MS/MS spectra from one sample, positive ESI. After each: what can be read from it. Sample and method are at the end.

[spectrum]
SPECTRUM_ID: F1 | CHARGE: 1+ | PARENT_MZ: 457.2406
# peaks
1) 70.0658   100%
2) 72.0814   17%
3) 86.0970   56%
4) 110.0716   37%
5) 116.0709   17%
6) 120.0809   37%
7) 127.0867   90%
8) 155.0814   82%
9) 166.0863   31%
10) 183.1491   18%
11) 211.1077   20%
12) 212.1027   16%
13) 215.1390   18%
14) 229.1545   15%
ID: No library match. Ranked ion formulas (unconfirmed): C19H33N6O7+ 0.11. Small ions: 127.0867 C6H11N2O+, 120.0809 C8H10N+, 116.0709 C5H10NO2+, 110.0716 C5H8N3+, 86.0970 C5H12N+, 72.0814 C4H10N+, 70.0658 C4H8N+. Often a marker: 120.0809 (phenylalanine immonium), 110.0716 (histidine immonium), 86.0970 (leucine or isoleucine immonium); isomers are possible. Retention 4.2 min. CE 35.

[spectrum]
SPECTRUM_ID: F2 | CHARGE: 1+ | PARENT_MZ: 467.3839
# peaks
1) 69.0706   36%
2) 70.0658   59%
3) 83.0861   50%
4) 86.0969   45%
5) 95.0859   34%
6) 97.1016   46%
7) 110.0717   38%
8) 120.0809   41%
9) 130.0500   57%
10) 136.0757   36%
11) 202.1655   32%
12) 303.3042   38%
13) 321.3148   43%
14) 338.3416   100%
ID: Best ion formula, uncertain: C27H51N2O4+. This spectrum alone may not be enough to confirm it. Retention 4.4 min. CE 35.
Peak assignments: m/z 338.3416 C22H44NO+ (C5H7NO3 lost); m/z 321.3148 C22H41O+ (C5H10N2O3 lost); m/z 136.0757 C8H10NO+; m/z 130.0500 C5H8NO3+; m/z 120.0809 C8H10N+; m/z 97.1016 C7H13+; m/z 95.0859 C7H11+; m/z 86.0969 C5H12N+; m/z 83.0861 C6H11+; m/z 70.0658 C4H8N+; m/z 69.0706 C5H9+

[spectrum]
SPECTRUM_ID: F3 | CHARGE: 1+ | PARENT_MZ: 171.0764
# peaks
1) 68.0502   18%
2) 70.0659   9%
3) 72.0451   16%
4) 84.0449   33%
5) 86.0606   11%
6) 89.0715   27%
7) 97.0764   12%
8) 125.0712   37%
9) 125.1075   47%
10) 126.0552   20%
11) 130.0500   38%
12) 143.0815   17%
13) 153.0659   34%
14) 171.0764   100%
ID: Best ion formula, uncertain: C7H11N2O3+. Retention 4.4 min. CE 35.
Peak assignments: m/z 171.0764 C7H11N2O3+ (precursor); m/z 153.0659 C7H9N2O2+ (H2O lost); m/z 143.0815 C6H11N2O2+ (CO lost); m/z 130.0500 C5H8NO3+ (C2H3N lost); m/z 126.0552 C6H8NO2+ (CH3NO lost); m/z 125.0712 C6H9N2O+ (CH2O2 lost); m/z 97.0764 C5H9N2+ (C2H2O3 lost); m/z 89.0715 C3H9N2O+ (C4H2O2 lost); m/z 86.0606 C4H8NO+ (C3H3NO2 lost); m/z 84.0449 C4H6NO+ (C3H5NO2 lost); m/z 72.0451 C3H6NO+ (C4H5NO2 lost); m/z 70.0659 C4H8N+ (C3H3NO3 lost); m/z 68.0502 C4H6N+ (C3H5NO3 lost)

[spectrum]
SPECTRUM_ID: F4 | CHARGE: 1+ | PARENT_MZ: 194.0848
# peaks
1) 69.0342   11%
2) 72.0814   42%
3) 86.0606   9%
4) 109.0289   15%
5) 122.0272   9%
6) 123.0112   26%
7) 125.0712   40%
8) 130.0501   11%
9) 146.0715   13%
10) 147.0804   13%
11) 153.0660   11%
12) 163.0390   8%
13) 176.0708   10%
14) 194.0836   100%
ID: Best ion formula, uncertain: C7H16NO3S+. This scan alone may not settle the call. Retention 4.4 min. CE 35.

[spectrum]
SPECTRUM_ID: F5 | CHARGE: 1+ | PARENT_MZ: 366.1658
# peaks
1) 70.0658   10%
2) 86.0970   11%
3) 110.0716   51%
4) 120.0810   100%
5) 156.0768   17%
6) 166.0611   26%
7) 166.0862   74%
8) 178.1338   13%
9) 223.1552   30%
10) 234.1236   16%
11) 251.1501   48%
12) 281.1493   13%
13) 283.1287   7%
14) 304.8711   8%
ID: Ion C17H24N3O6+, likely [M+H]+ of C17H23N3O6; structure open. Retention 4.2 min. CE 35.
Peak assignments: m/z 283.1287 C13H19N2O5+ (C4H5NO lost); m/z 281.1493 C14H21N2O4+ (C3H3NO2 lost); m/z 234.1236 C12H16N3O2+ (C5H8O4 lost); m/z 178.1338 C10H16N3+ (C7H8O6 lost); m/z 166.0862 C9H12NO2+; m/z 166.0611 C7H8N3O2+; m/z 156.0768 C6H10N3O2+; m/z 120.0810 C8H10N+; m/z 110.0716 C5H8N3+; m/z 86.0970 C5H12N+; m/z 70.0658 C4H8N+

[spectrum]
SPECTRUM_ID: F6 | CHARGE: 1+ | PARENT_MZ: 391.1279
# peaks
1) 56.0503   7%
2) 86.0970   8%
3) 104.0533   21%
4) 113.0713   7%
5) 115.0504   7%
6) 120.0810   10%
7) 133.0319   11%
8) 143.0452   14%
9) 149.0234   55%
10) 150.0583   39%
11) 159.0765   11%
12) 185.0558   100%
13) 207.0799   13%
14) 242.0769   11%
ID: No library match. Ranked ion formulas (unconfirmed): C14H23N4O7S+ 0.36. Small ions: 159.0765 C6H11N2O3+, 143.0452 C5H7N2O3+, 120.0810 C8H10N+, 115.0504 C4H7N2O2+, 113.0713 C5H9N2O+, 86.0970 C5H12N+, 56.0503 C3H6N+. Retention 4.4 min. CE 35.

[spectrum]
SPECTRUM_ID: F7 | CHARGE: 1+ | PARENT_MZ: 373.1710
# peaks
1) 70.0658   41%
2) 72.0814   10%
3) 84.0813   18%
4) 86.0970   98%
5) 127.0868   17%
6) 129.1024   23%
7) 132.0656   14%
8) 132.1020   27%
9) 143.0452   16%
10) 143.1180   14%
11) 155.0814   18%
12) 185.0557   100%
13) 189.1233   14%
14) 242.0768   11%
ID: Best ion formula, uncertain: C15H25N4O7+. Retention 4.2 min. CE 35.
Peak assignments: m/z 242.0768 C9H12N3O5+ (C6H13NO2 lost); m/z 189.1233 C8H17N2O3+ (C7H8N2O4 lost); m/z 185.0557 C7H9N2O4+ (C8H16N2O3 lost); m/z 155.0814 C7H11N2O2+; m/z 143.1180 C7H15N2O+; m/z 143.0452 C5H7N2O3+; m/z 132.1020 C6H14NO2+; m/z 132.0656 C5H10NO3+; m/z 129.1024 C6H13N2O+; m/z 127.0868 C6H11N2O+; m/z 86.0970 C5H12N+; m/z 84.0813 C5H10N+; m/z 72.0814 C4H10N+; m/z 70.0658 C4H8N+

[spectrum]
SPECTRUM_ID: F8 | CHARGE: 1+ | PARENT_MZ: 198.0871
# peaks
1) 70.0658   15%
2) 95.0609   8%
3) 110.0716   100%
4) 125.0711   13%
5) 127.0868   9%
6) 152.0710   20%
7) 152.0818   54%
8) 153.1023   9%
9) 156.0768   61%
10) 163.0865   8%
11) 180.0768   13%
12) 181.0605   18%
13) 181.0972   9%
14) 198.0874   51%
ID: Likely N-Acetylhistidine, CC(=O)NC(Cc1cnc[nH]1)C(=O)O (C8H11N3O3, [M+H]+). Likely class: Carboxylic acids and derivatives. Retention 4.3 min. CE 35.
Candidates for C8H11N3O3 [M+H]+, with the chance of each: N-Acetylhistidine, CC(=O)NC(Cc1cnc[nH]1)C(=O)O 0.87; other 0.13
Peak assignments: m/z 198.0874 C8H12N3O3+ (precursor); m/z 181.0605 C8H9N2O3+ (NH3 lost); m/z 180.0768 C8H10N3O2+ (H2O lost); m/z 156.0768 C6H10N3O2+ (C2H2O lost); m/z 152.0818 C7H10N3O+ (CH2O2 lost); m/z 127.0868 C6H11N2O+ (C2HNO2 lost); m/z 125.0711 C6H9N2O+ (C2H3NO2 lost); m/z 110.0716 C5H8N3+ histidine immonium; m/z 95.0609 C5H7N2+ (C3H5NO3 lost); m/z 70.0658 C4H8N+ (C4H4N2O3 lost)

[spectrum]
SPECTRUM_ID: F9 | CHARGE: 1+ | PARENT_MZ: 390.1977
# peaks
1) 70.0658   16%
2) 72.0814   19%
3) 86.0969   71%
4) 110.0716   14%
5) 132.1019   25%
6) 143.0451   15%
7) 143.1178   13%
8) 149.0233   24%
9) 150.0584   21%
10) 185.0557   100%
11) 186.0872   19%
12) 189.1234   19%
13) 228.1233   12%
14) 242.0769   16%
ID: Best ion formula, uncertain: C15H28N5O7+. This ion alone may not settle the call. Retention 4.3 min. CE 35.
Peak assignments: m/z 242.0769 C9H12N3O5+ (C6H16N2O2 lost); m/z 228.1233 C11H18NO4+ (C4H10N4O3 lost); m/z 189.1234 C8H17N2O3+; m/z 186.0872 C7H12N3O3+; m/z 185.0557 C7H9N2O4+; m/z 149.0233 C8H5O3+; m/z 143.1178 C7H15N2O+; m/z 143.0451 C5H7N2O3+; m/z 132.1019 C6H14NO2+; m/z 110.0716 C5H8N3+; m/z 86.0969 C5H12N+; m/z 72.0814 C4H10N+; m/z 70.0658 C4H8N+

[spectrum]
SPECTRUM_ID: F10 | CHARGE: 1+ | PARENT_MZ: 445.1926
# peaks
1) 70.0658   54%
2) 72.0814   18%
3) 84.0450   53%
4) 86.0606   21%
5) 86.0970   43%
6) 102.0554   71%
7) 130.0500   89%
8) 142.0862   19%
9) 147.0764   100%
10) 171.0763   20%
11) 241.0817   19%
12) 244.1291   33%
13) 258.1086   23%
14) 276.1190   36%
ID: Best ion formula, uncertain: C18H29N4O9+. Retention 4.3 min. CE 35.
Peak assignments: m/z 276.1190 C10H18N3O6+ (C8H11NO3 lost); m/z 258.1086 C10H16N3O5+ (C8H13NO4 lost); m/z 244.1291 C10H18N3O4+; m/z 241.0817 C10H13N2O5+; m/z 171.0763 C7H11N2O3+; m/z 147.0764 C5H11N2O3+; m/z 142.0862 C7H12NO2+; m/z 130.0500 C5H8NO3+; m/z 102.0554 C4H8NO2+; m/z 86.0970 C5H12N+; m/z 86.0606 C4H8NO+; m/z 84.0450 C4H6NO+; m/z 72.0814 C4H10N+; m/z 70.0658 C4H8N+

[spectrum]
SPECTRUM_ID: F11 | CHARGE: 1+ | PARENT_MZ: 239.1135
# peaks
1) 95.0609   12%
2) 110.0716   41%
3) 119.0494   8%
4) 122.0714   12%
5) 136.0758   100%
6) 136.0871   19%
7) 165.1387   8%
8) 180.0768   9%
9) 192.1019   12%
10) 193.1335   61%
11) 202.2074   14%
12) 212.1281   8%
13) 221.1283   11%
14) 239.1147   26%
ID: Best ion formula, uncertain: C10H15N4O3+. The spectrum may be mixed. Retention 4.3 min. CE 35.
Peak assignments: m/z 239.1147 C10H15N4O3+ (precursor); m/z 192.1019 C9H12N4O+•; m/z 180.0768 C8H10N3O2+ (C2H5NO lost); m/z 136.0871 C7H10N3+ (C3H5NO3 lost); m/z 136.0758 C8H10NO+ (C2H5N3O2 lost); m/z 122.0714 C6H8N3+ (C4H7NO3 lost); m/z 119.0494 C8H7O+ (C2H8N4O2 lost); m/z 110.0716 C5H8N3+ (C5H7NO3 lost); m/z 95.0609 C5H7N2+ (C5H8N2O3 lost)

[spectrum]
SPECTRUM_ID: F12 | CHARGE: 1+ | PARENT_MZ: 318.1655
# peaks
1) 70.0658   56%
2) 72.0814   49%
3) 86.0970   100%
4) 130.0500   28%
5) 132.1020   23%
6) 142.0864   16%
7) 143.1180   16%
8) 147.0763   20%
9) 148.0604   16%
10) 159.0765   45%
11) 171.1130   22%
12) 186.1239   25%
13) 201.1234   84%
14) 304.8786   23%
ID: Best ion formula, uncertain: C13H24N3O6+. Retention 4.3 min. CE 35.
Candidates for C13H23N3O6 [M+H]+, with the chance of each: Leu-Asp-Ala, CC(C)CC(N)C(=O)NC(CC(=O)O)C(=O)NC(C)C(=O)O 0.15; Ile-Asp-Ala, CCC(C)C(N)C(=O)NC(CC(=O)O)C(=O)NC(C)C(=O)O 0.07; Gly-Glu-Leu, CC(C)CC(NC(=O)C(CCC(=O)O)NC(=O)CN)C(=O)O 0.05; Leu-Gly-Glu, CC(C)CC(N)C(=O)NCC(=O)NC(CCC(=O)O)C(=O)O 0.04; Ala-Asp-Leu, CC(C)CC(NC(=O)C(CC(=O)O)NC(=O)C(C)N)C(=O)O 0.04; other 0.65
Peak assignments: m/z 201.1234 C9H17N2O3+ (C4H7NO3 lost); m/z 186.1239 C8H16N3O2+ (C5H8O4 lost); m/z 171.1130 C8H15N2O2+ (C5H9NO4 lost); m/z 159.0765 C6H11N2O3+ (C7H13NO3 lost); m/z 148.0604 C5H10NO4+ (C8H14N2O2 lost); m/z 147.0763 C5H11N2O3+ (C8H13NO3 lost); m/z 143.1180 C7H15N2O+ (C6H9NO5 lost); m/z 142.0864 C7H12NO2+ (C6H12N2O4 lost); m/z 132.1020 C6H14NO2+ (C7H10N2O4 lost); m/z 130.0500 C5H8NO3+ (C8H16N2O3 lost); m/z 86.0970 C5H12N+; m/z 72.0814 C4H10N+; m/z 70.0658 C4H8N+

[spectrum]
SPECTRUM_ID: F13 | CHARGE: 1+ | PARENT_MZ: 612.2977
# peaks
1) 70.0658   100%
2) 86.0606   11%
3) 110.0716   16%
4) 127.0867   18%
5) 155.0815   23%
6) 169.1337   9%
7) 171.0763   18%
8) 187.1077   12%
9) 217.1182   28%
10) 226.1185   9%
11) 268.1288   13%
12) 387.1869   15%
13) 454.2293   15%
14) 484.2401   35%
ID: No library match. Formula: undetermined. Small ions: 171.0763 C7H11N2O3+, 169.1337 C9H17N2O+, 127.0867 C6H11N2O+, 110.0716 C5H8N3+, 86.0606 C4H8NO+, 70.0658 C4H8N+. Often a marker: 110.0716 (histidine immonium), 70.0658 (proline immonium); isomers are possible. Retention 4.3 min. CE 35.

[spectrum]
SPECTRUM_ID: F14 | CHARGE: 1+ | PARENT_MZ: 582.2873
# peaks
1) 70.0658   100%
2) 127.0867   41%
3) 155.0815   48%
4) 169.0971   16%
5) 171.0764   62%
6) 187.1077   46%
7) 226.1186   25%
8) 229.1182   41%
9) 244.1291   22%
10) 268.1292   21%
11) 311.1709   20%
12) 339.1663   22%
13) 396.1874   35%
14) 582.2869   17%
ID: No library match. Ranked ion formulas (unconfirmed): C25H40N7O9+ 0.09. Small ions: 171.0764 C7H11N2O3+, 127.0867 C6H11N2O+, 70.0658 C4H8N+. Often a marker: 70.0658 (proline immonium); isomers are possible. Retention 4.2 min. CE 35.

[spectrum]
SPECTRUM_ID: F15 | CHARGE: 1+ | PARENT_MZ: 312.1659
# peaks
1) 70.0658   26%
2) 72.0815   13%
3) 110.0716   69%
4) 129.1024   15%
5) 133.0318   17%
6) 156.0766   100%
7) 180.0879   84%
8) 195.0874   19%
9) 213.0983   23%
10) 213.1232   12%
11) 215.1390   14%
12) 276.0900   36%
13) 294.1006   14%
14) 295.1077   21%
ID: Best ion formula, uncertain: C12H26NO8+. This spectrum alone may not be enough to confirm it. The spectrum may be mixed. Retention 4.2 min. CE 35.

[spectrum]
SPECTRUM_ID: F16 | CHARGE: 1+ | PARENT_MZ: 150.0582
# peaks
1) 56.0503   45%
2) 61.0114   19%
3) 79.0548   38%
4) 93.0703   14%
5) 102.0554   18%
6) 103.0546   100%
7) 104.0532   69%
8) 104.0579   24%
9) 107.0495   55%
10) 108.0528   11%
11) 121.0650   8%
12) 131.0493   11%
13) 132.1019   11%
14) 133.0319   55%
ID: Likely Methionine, CSCCC(N)C(=O)O (C5H11NO2S, [M+H]+). Retention 4.2 min. CE 35.

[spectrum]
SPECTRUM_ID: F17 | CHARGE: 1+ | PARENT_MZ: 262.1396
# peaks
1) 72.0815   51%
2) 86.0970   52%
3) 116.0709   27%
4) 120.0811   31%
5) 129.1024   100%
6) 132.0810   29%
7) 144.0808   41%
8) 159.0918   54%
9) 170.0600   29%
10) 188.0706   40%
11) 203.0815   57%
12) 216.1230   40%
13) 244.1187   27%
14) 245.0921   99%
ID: Best ion formula, uncertain: C10H20N3O5+. This ion alone may not settle the call. The spectrum may be mixed. Retention 4.4 min. CE 35.

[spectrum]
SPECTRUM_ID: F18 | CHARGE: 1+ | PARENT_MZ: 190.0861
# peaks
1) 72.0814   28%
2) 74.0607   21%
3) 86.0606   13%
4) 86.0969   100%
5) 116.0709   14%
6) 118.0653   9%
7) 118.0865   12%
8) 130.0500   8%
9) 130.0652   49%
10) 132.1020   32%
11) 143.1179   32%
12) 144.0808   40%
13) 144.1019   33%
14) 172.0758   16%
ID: Best ion formula, uncertain: C11H12NO2+. Retention 4.3 min. CE 35.

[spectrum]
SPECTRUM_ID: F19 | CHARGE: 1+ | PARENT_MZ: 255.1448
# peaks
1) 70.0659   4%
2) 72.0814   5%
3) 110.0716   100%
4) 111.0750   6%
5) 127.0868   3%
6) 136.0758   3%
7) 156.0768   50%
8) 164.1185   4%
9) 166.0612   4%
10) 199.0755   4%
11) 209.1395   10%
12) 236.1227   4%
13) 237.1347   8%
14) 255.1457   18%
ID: [M+H]+ of C11H18N4O3; a weak lead is valylhistidine, CC(C)C(N)C(=O)NC(Cc1cnc[nH]1)C(=O)O or something close to it. Likely class: Carboxylic acids and derivatives. Retention 4.2 min. CE 35.
Candidates for C11H18N4O3 [M+H]+, with the chance of each: valylhistidine, CC(C)C(N)C(=O)NC(Cc1cnc[nH]1)C(=O)O 0.48; other 0.52
Peak assignments: m/z 255.1457 C11H19N4O3+ (precursor); m/z 237.1347 C11H17N4O2+ (H2O lost); m/z 209.1395 C10H17N4O+ (CH2O2 lost); m/z 156.0768 C6H10N3O2+ (C5H9NO lost); m/z 110.0716 C5H8N3+ (C6H11NO3 lost); m/z 72.0814 C4H10N+ (C7H9N3O3 lost); m/z 70.0659 C4H8N+ (C7H11N3O3 lost)

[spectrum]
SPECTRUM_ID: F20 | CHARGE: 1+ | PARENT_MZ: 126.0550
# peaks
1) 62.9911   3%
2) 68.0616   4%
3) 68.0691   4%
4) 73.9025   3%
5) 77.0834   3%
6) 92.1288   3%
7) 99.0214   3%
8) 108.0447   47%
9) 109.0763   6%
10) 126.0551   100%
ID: Best ion formula, uncertain: C6H8NO2+. Retention 4.2 min. CE 35.
Candidates for C6H7NO2 [M+H]+, with the chance of each: 3-Hydroxypyridine-2-methanol, OCc1ncccc1O 0.12; 6-(hydroxymethyl)pyridin-3-ol, OCc1ccc(O)cn1 0.03; other 0.85
Peak assignments: m/z 126.0551 C6H8NO2+ (precursor); m/z 108.0447 C6H6NO+ (H2O lost)

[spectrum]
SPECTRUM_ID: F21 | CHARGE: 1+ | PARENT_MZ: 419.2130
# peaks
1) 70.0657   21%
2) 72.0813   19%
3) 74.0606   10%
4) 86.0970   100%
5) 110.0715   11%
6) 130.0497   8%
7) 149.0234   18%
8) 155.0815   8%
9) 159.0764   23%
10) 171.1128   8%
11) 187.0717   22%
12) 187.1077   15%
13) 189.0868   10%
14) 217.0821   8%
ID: Best ion formula, uncertain: C17H31N4O8+. This spectrum alone may not be enough to confirm it. Retention 4.4 min. CE 35.
Peak assignments: m/z 217.0821 C8H13N2O5+; m/z 189.0868 C7H13N2O4+; m/z 187.1077 C8H15N2O3+; m/z 187.0717 C7H11N2O4+; m/z 171.1128 C8H15N2O2+; m/z 159.0764 C6H11N2O3+; m/z 155.0815 C7H11N2O2+; m/z 149.0234 C8H5O3+; m/z 130.0497 C5H8NO3+; m/z 110.0715 C5H8N3+; m/z 86.0970 C5H12N+; m/z 74.0606 C3H8NO+; m/z 72.0813 C4H10N+; m/z 70.0657 C4H8N+

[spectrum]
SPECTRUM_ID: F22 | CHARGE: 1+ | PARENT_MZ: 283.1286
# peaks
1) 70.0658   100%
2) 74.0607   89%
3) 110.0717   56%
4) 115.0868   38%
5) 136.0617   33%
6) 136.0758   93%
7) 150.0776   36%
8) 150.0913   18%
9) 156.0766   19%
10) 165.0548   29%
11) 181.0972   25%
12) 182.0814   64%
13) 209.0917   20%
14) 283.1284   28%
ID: [M+H]+ of C13H18N2O5; a weak lead is Thr-Tyr, CC(O)C(N)C(=O)NC(Cc1ccc(O)cc1)C(=O)O or something close to it. Likely class: Carboxylic acids and derivatives. Retention 4.3 min. CE 35.
Candidates for C13H18N2O5 [M+H]+, with the chance of each: Thr-Tyr, CC(O)C(N)C(=O)NC(Cc1ccc(O)cc1)C(=O)O 0.67; other 0.33
Peak assignments: m/z 283.1284 C13H19N2O5+ (precursor); m/z 209.0917 C10H13N2O3+ (C3H6O2 lost); m/z 182.0814 C9H12NO3+ (C4H7NO2 lost); m/z 181.0972 C9H13N2O2+ (C4H6O3 lost); m/z 165.0548 C9H9O3+ (C4H10N2O2 lost); m/z 150.0913 C9H12NO+ (C4H7NO4 lost); m/z 136.0758 C8H10NO+ (C5H9NO4 lost); m/z 136.0617 C4H10NO4+ (C9H9NO lost); m/z 115.0868 C5H11N2O+ (C8H8O4 lost); m/z 74.0607 C3H8NO+; m/z 70.0658 C4H8N+

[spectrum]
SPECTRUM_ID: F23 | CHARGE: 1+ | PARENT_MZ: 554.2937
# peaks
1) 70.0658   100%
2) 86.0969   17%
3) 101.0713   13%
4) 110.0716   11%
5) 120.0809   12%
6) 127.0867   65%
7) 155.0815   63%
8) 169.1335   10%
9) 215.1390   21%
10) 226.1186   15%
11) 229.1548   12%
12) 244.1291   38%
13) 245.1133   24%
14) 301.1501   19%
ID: Best ion formula, uncertain: C24H40N7O8+. This spectrum alone may not be enough to confirm it. Retention 4.2 min. CE 35.
Peak assignments: m/z 301.1501 C10H19N7O4+•; m/z 245.1133 C10H17N2O5+; m/z 244.1291 C10H18N3O4+; m/z 229.1548 C11H21N2O3+; m/z 226.1186 C10H16N3O3+; m/z 215.1390 C10H19N2O3+; m/z 169.1335 C9H17N2O+; m/z 155.0815 C7H11N2O2+; m/z 127.0867 C6H11N2O+; m/z 120.0809 C8H10N+; m/z 110.0716 C5H8N3+; m/z 101.0713 C4H9N2O+; m/z 86.0969 C5H12N+; m/z 70.0658 C4H8N+

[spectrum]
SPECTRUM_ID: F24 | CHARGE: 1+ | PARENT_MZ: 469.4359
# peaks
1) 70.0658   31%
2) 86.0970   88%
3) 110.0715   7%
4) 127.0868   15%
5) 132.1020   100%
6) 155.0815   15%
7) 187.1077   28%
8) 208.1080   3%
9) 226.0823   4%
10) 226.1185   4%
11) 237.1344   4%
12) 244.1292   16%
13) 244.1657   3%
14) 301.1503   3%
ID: Best ion formula, uncertain: C28H57N2O3+. Likely class: Carboxylic acids and derivatives. Retention 4.4 min. CE 35.
Peak assignments: m/z 187.1077 C8H15N2O3+; m/z 155.0815 C7H11N2O2+; m/z 132.1020 C6H14NO2+; m/z 127.0868 C6H11N2O+; m/z 86.0970 C5H12N+; m/z 70.0658 C4H8N+

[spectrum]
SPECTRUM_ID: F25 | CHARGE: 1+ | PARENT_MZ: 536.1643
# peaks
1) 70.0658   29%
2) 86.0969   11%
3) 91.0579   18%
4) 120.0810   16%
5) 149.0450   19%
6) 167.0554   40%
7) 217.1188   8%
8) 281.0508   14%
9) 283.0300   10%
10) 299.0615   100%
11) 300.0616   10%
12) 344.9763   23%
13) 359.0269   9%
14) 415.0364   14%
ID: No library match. Formula: undetermined. Small ions: 149.0450 C5H9O5+, 120.0810 C8H10N+, 86.0969 C5H12N+, 70.0658 C4H8N+. Often a marker: 120.0810 (phenylalanine immonium), 70.0658 (proline immonium); isomers are possible. Retention 4.3 min. CE 35.

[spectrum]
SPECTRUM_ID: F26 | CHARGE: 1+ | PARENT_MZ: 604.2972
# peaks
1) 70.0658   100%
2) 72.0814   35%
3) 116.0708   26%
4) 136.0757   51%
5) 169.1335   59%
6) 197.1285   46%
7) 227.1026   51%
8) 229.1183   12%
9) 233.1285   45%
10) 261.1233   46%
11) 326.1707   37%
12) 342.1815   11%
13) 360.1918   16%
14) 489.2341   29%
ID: [M+H]+ of C29H41N5O9; a weak lead is beta-casochemotide-1, CC(C)C(NC(=O)C1CCCN1C(=O)C(N)Cc1ccc(O)cc1)C(=O)NC(CCC(=O)O)C(=O)N1CCCC1C(=O)O or something close to it. Likely class: Polypeptides. Retention 4.2 min. CE 35.
Candidates for C29H41N5O9 [M+H]+, with the chance of each: beta-casochemotide-1, CC(C)C(NC(=O)C1CCCN1C(=O)C(N)Cc1ccc(O)cc1)C(=O)NC(CCC(=O)O)C(=O)N1CCCC1C(=O)O 0.59; other 0.41
Peak assignments: m/z 489.2341 C24H33N4O7+ (C5H9NO2 lost); m/z 360.1918 C19H26N3O4+; m/z 342.1815 C19H24N3O3+; m/z 326.1707 C15H24N3O5+; m/z 261.1233 C14H17N2O3+; m/z 233.1285 C13H17N2O2+; m/z 229.1183 C10H17N2O4+; m/z 227.1026 C10H15N2O4+; m/z 197.1285 C10H17N2O2+; m/z 169.1335 C9H17N2O+; m/z 136.0757 C8H10NO+; m/z 116.0708 C5H10NO2+; m/z 72.0814 C4H10N+; m/z 70.0658 C4H8N+

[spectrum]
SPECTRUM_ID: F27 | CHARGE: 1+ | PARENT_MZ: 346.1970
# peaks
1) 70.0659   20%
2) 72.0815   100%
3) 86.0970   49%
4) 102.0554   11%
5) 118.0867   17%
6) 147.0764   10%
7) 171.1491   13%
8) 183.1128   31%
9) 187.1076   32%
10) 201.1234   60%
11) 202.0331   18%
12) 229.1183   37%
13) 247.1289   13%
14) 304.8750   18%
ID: Best ion formula, uncertain: C15H28N3O6+. Retention 4.4 min. CE 35.
Candidates for C15H27N3O6 [M+H]+, with the chance of each: Leu-Asp-Val, CC(C)CC(N)C(=O)NC(CC(=O)O)C(=O)NC(C(=O)O)C(C)C 0.06; Val-Glu-Val, CC(C)C(N)C(=O)NC(CCC(=O)O)C(=O)NC(C(=O)O)C(C)C 0.05; Val-Asp-Ile, CCC(C)C(NC(=O)C(CC(=O)O)NC(=O)C(N)C(C)C)C(=O)O 0.05; Ile-Asp-Val, CCC(C)C(N)C(=O)NC(CC(=O)O)C(=O)NC(C(=O)O)C(C)C 0.04; Glu-Val-Val, CC(C)C(NC(=O)C(NC(=O)C(N)CCC(=O)O)C(C)C)C(=O)O 0.04; other 0.76
Peak assignments: m/z 247.1289 C10H19N2O5+ (C5H9NO lost); m/z 229.1183 C10H17N2O4+ (C5H11NO2 lost); m/z 201.1234 C9H17N2O3+ (C6H11NO3 lost); m/z 187.1076 C8H15N2O3+ (C7H13NO3 lost); m/z 183.1128 C9H15N2O2+ (C6H13NO4 lost); m/z 171.1491 C9H19N2O+ (C6H9NO5 lost); m/z 147.0764 C5H11N2O3+ (C10H17NO3 lost); m/z 118.0867 C5H12NO2+; m/z 102.0554 C4H8NO2+; m/z 86.0970 C5H12N+; m/z 72.0815 C4H10N+; m/z 70.0659 C4H8N+

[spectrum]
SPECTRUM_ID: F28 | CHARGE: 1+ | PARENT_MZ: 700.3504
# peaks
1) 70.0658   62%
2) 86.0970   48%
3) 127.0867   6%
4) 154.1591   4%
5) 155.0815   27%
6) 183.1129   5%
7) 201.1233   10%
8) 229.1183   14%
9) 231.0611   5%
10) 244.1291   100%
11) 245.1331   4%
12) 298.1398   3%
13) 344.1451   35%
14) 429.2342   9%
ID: Best ion formula, uncertain: C30H50N7O12+. Retention 4.3 min. CE 35.
Peak assignments: m/z 244.1291 C10H18N3O4+; m/z 231.0611 C8H11N2O6+; m/z 229.1183 C10H17N2O4+; m/z 201.1233 C9H17N2O3+; m/z 183.1129 C9H15N2O2+; m/z 155.0815 C7H11N2O2+; m/z 127.0867 C6H11N2O+; m/z 86.0970 C5H12N+; m/z 70.0658 C4H8N+

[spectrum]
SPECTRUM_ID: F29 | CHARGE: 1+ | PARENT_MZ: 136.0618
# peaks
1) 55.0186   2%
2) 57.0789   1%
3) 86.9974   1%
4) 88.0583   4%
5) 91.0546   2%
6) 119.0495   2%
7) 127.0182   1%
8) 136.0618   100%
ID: Best ion formula, uncertain: C5H6N5+. Retention 4.4 min. CE 35.

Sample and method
Species: Bacteroides fragilis
Acquired on: Thermo Q-Exactive HF
Preparation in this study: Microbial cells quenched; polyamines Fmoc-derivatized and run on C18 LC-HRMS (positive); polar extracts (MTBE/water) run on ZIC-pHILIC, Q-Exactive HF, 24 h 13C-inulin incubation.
This injection: treatment: 13C-labelled inulin tracer; material: microbial cells; time: 24 h; method: HILIC-HRMS; strain: ATCC 25285
Study: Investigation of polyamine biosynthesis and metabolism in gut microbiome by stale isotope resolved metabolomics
